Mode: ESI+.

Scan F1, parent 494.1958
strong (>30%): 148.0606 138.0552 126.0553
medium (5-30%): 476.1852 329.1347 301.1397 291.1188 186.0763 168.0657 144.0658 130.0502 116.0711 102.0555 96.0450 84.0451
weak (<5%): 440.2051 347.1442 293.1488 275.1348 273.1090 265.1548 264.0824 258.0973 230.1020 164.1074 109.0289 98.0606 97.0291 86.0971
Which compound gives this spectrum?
Tentatively CC(=O)NC1C(O)OC(CO)C(O)C1OC(C)C(=O)NC(C)C(=O)NC(CCC(=O)O)C(=O)O or a related isomer (C19H31N3O12, [M+H]+). (p = 0.58). Elutes at 68 s.
Fragment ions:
  84.0451 C4H6NO+
  96.0450 C5H6NO+
  98.0606 C5H8NO+
  102.0555 C4H8NO2+
  116.0711 C5H10NO2+
  126.0553 C6H8NO2+
  130.0502 C5H8NO3+
  138.0552 C7H8NO2+
  144.0658 C6H10NO3+
  148.0606 C5H10NO4+
  168.0657 C8H10NO3+
  186.0763 C8H12NO4+
  265.1548 C14H21N2O3+
  291.1188 C11H19N2O7+
  293.1488 C15H21N2O4+
  301.1397 C13H21N2O6+
  329.1347 C14H21N2O7+
Possible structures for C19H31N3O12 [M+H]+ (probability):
  CC(=O)NC1C(O)OC(CO)C(O)C1OC(C)C(=O)NC(C)C(=O)NC(CCC(=O)O)C(=O)O 0.58
  something else 0.42

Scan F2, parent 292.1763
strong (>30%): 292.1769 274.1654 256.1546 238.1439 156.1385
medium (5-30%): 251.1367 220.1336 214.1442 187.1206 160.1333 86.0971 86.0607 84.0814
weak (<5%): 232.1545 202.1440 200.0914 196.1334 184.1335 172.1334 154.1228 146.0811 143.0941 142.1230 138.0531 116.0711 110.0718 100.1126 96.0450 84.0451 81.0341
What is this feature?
Ion formula probably C13H26NO6+. This scan alone may not settle the call. (p = 0.60). Elutes at 138 s.
Fragment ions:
  84.0814 C5H10N+
  86.0607 C4H8NO+
  86.0971 C5H12N+
  100.1126 C6H14N+
  156.1385 C9H18NO+
  160.1333 C8H18NO2+
  172.1334 C9H18NO2+
  214.1442 C11H20NO3+
  220.1336 C13H18NO2+
  238.1439 C13H20NO3+
  256.1546 C13H22NO4+
  274.1654 C13H24NO5+
  292.1769 precursor

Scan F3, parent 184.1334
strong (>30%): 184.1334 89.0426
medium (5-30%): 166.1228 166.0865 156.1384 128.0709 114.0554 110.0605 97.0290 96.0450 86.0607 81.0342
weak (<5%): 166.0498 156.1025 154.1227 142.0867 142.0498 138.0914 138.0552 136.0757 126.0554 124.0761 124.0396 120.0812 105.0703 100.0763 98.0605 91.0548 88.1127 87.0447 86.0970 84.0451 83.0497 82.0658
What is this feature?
Ion formula C10H18NO2+; adduct and structure open. (p = 0.91). Elutes at 56 s.
Fragment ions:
  81.0342 C5H5O+
  82.0658 C5H8N+
  86.0607 C4H8NO+
  87.0447 C4H7O2+
  96.0450 C5H6NO+
  97.0290 C5H5O2+
  98.0605 C5H8NO+
  100.0763 C5H10NO+
  105.0703 C8H9+
  110.0605 C6H8NO+
  114.0554 C5H8NO2+
  124.0761 C7H10NO+
  126.0554 C6H8NO2+
  128.0709 C6H10NO2+
  136.0757 C8H10NO+
  138.0914 C8H12NO+
  156.1384 C9H18NO+
  166.1228 C10H16NO+
  184.1334 precursor

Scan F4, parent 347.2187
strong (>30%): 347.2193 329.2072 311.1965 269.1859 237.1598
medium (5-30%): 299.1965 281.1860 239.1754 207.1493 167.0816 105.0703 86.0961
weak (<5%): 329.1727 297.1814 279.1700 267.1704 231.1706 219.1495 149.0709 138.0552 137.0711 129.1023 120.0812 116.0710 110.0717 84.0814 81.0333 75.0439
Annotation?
Formula candidates: C16H31N2O6+, score 0.88. The first would be C16H30N2O6 as [M+H]+. If C16H31N2O6+: assigned ions: 329.2072 C16H29N2O5+, 311.1965 C16H27N2O4+, 299.1965 C15H27N2O4+, 281.1860 C15H25N2O3+, 269.1859 C14H25N2O3+, 239.1754 C13H23N2O2+, 237.1598 C13H21N2O2+, 167.0816 C8H11N2O2+, 105.0703 C8H9+, 86.0961 C5H12N+, 84.0814 C5H10N+, 75.0439 C3H7O2+. Elutes at 147 s.

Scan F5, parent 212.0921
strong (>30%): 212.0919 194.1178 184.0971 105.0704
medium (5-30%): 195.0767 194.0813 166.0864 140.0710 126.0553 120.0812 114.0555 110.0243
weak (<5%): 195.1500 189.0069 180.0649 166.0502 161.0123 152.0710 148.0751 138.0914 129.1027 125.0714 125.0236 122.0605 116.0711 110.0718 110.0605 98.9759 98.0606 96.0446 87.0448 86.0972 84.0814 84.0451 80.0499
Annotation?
C10H14NO4+; most likely C10H13NO4 as [M+H]+. No structure assigned. (p = 0.72). Elutes at 67 s.
Fragment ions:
  87.0448 C4H7O2+
  98.0606 C5H8NO+
  105.0704 C8H9+
  110.0243 C5H4NO2+
  110.0605 C6H8NO+
  114.0555 C5H8NO2+
  116.0711 C5H10NO2+
  120.0812 C8H10N+
  126.0553 C6H8NO2+
  140.0710 C7H10NO2+
  152.0710 C8H10NO2+
  166.0864 C9H12NO2+
  184.0971 C9H14NO3+
  194.0813 C10H12NO3+
  212.0919 precursor

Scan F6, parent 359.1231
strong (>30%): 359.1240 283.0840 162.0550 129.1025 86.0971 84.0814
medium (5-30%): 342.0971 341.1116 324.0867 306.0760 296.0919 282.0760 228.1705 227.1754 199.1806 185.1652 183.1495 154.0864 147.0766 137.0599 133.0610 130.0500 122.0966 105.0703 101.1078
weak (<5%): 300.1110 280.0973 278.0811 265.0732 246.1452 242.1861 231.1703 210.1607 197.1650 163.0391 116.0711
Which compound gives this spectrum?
Ion formula probably C18H19N2O6+. (p = 0.78). Elutes at 55 s.
Fragment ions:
  84.0814 C5H10N+
  86.0971 C5H12N+
  105.0703 C8H9+
  122.0966 C8H12N+
  129.1025 C6H13N2O+
  130.0500 C5H8NO3+
  133.0610 C4H9N2O3+
  137.0599 C8H9O2+
  147.0766 C5H11N2O3+
  154.0864 C8H12NO2+
  162.0550 C9H8NO2+
  282.0760 C16H12NO4+
  283.0840 C16H13NO4+•
  296.0919 C17H14NO4+
  306.0760 C18H12NO4+
  324.0867 C18H14NO5+
  342.0971 C18H16NO6+
  359.1240 precursor

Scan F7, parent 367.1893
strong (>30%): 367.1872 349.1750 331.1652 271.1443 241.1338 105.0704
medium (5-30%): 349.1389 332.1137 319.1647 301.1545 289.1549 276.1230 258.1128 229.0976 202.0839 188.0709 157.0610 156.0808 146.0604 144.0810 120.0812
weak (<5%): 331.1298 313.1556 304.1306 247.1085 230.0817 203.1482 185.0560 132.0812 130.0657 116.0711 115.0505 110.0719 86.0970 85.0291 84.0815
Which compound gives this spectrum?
Ion formula probably C18H27N2O6+. (p = 0.72). Elutes at 116 s.
Fragment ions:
  84.0815 C5H10N+
  105.0704 C8H9+
  116.0711 C5H10NO2+
  120.0812 C8H10N+
  144.0810 C10H10N+
  146.0604 C9H8NO+
  156.0808 C11H10N+
  157.0610 C6H9N2O3+
  188.0709 C11H10NO2+
  241.1338 C15H17N2O+
  258.1128 C15H16NO3+
  271.1443 C16H19N2O2+
  276.1230 C15H18NO4+
  289.1549 C16H21N2O3+
  301.1545 C17H21N2O3+
  319.1647 C17H23N2O4+
  331.1652 C18H23N2O4+
  349.1750 C18H25N2O5+
  367.1872 precursor

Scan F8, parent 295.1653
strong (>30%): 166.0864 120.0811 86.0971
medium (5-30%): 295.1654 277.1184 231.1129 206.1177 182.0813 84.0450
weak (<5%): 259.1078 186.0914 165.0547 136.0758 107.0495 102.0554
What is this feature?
Tentatively H-Leu-Tyr-OH, CC(C)CC(N)C(=O)NC(Cc1ccc(O)cc1)C(=O)O or a related isomer (C15H22N2O4, [M+H]+). Likely class: Carboxylic acids and derivatives. (p = 0.55). Elutes at 133 s.
Fragment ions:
  84.0450 C4H6NO+
  86.0971 C5H12N+
  102.0554 C4H8NO2+
  120.0811 C8H10N+
  136.0758 C8H10NO+
  166.0864 C9H12NO2+
  182.0813 C9H12NO3+
  186.0914 C12H12NO+
  206.1177 C12H16NO2+
  231.1129 C13H15N2O2+
  295.1654 precursor
Possible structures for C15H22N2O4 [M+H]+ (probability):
  H-Leu-Tyr-OH, CC(C)CC(N)C(=O)NC(Cc1ccc(O)cc1)C(=O)O 0.55
  Ile-Tyr, CCC(C)C(N)C(=O)NC(Cc1ccc(O)cc1)C(=O)O 0.11
  something else 0.34

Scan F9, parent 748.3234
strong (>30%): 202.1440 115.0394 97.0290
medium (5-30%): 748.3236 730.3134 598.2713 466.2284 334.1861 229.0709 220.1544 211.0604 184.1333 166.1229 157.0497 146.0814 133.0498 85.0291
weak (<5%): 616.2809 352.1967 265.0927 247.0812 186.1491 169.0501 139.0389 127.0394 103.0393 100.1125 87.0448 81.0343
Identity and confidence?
Losses from the precursor: H2O to 730.3134. Formula candidates: C30H54NO20+, score 0.86. The first would be C30H53NO20 as [M+H]+. If C30H54NO20+: main product ions: 730.3134 C30H52NO19+, 598.2713 C25H44NO15+, 466.2284 C20H36NO11+, 352.1967 C15H30NO8+, 334.1861 C15H28NO7+, 229.0709 C10H13O6+, 220.1544 C10H22NO4+, 211.0604 C10H11O5+, 202.1440 C10H20NO3+, 184.1333 C10H18NO2+, 166.1229 C10H16NO+, 157.0497 C7H9O4+, 146.0814 C6H12NO3+, 133.0498 C5H9O4+, 115.0394 C5H7O3+, 103.0393 C4H7O3+, 97.0290 C5H5O2+, 85.0291 C4H5O2+. Elutes at 146 s.

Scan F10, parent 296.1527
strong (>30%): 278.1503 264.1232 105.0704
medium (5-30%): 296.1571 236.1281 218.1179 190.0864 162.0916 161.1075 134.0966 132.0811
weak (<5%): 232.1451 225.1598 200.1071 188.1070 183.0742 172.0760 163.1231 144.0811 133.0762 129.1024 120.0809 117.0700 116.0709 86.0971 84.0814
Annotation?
By mass alone: 161.1075 C10H13N2+, 134.0966 C9H12N+, 132.0811 C9H10N+, 105.0704 C8H9+. Elutes at 119 s.

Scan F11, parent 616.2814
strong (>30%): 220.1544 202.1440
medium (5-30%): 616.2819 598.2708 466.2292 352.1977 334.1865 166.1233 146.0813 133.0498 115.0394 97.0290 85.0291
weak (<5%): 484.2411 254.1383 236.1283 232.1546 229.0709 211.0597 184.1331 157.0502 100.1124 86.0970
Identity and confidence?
Losses from the precursor: H2O to 598.2708. Formula candidates: C25H46NO16+, score 0.90. The first would be C25H45NO16 as [M+H]+. If C25H46NO16+: fragment formulas: 598.2708 C25H44NO15+, 466.2292 C20H36NO11+, 352.1977 C15H30NO8+, 334.1865 C15H28NO7+, 220.1544 C10H22NO4+, 202.1440 C10H20NO3+, 184.1331 C10H18NO2+, 166.1233 C10H16NO+, 146.0813 C6H12NO3+, 133.0498 C5H9O4+, 115.0394 C5H7O3+, 97.0290 C5H5O2+, 85.0291 C4H5O2+. Elutes at 94 s.

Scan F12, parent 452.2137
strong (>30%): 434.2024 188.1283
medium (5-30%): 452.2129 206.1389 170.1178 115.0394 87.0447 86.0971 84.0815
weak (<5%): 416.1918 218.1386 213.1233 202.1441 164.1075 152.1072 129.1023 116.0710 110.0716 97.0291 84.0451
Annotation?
Ion formula probably C19H34NO11+. (p = 0.57). Elutes at 153 s.
Fragment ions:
  84.0815 C5H10N+
  86.0971 C5H12N+
  87.0447 C4H7O2+
  115.0394 C5H7O3+
  170.1178 C9H16NO2+
  188.1283 C9H18NO3+
  206.1389 C9H20NO4+
  434.2024 C19H32NO10+
  452.2129 precursor
Possible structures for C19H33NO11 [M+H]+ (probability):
  CC1CCC2C(O)C(OC3OCC(O)C(OC4OCC(O)C(O)C4O)C3O)C(CO)N12 (in silico) 0.11
  something else 0.89

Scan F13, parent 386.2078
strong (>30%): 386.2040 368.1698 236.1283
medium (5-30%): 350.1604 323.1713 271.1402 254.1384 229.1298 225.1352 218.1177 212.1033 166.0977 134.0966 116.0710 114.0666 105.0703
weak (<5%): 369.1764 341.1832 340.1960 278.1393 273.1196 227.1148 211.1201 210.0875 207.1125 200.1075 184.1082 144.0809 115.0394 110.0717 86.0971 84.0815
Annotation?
By mass alone: 166.0977 C8H12N3O+, 134.0966 C9H12N+, 116.0710 C5H10NO2+, 105.0703 C8H9+. Elutes at 134 s.

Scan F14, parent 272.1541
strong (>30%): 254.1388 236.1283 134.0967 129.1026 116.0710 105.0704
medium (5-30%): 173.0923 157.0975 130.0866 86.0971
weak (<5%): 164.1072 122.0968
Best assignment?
By mass alone: 134.0967 C9H12N+, 129.1026 C6H13N2O+, 105.0704 C8H9+, 86.0971 C5H12N+. Elutes at 71 s.

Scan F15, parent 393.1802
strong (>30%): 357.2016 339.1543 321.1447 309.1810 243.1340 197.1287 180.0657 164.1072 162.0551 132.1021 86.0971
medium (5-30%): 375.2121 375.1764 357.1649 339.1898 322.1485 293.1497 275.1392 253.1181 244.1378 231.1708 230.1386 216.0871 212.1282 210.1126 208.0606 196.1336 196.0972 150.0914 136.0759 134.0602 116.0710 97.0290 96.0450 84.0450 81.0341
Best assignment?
By mass alone: 136.0759 C8H10NO+, 132.1021 C6H14NO2+, 116.0710 C5H10NO2+, 97.0290 C5H5O2+, 96.0450 C5H6NO+, 86.0971 C5H12N+, 84.0450 C4H6NO+, 81.0341 C5H5O+. Often a marker: 136.0759 (tyrosine immonium), 86.0971 (leucine or isoleucine immonium), 84.0450 (glutamate or glutamine fragment); isomers are possible. Elutes at 95 s.

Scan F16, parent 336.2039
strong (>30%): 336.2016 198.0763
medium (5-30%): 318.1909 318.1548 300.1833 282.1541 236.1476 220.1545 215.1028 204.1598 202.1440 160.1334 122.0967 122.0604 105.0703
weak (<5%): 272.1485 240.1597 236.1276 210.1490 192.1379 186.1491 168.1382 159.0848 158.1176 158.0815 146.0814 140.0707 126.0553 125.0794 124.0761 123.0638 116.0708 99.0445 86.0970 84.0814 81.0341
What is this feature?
Losses from the precursor: 2 H2O to 300.1833. By mass alone: 158.0815 C7H12NO3+, 146.0814 C6H12NO3+, 126.0553 C6H8NO2+, 124.0761 C7H10NO+, 122.0967 C8H12N+, 122.0604 C7H8NO+, 116.0708 C5H10NO2+, 105.0703 C8H9+, 99.0445 C5H7O2+, 86.0970 C5H12N+, 84.0814 C5H10N+, 81.0341 C5H5O+. Elutes at 58 s.

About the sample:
Sample origin: Mus musculus
Instrument: Q Exactive
Preparation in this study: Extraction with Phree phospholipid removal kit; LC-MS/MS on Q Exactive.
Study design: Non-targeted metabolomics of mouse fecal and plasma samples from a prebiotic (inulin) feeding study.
Material: feces
Treatment: inulin prebiotic
Extract: Phree phospholipid removal kit
Data set: Plasma and Fecal Samples
Keywords: metabolomics, plasma
MassIVE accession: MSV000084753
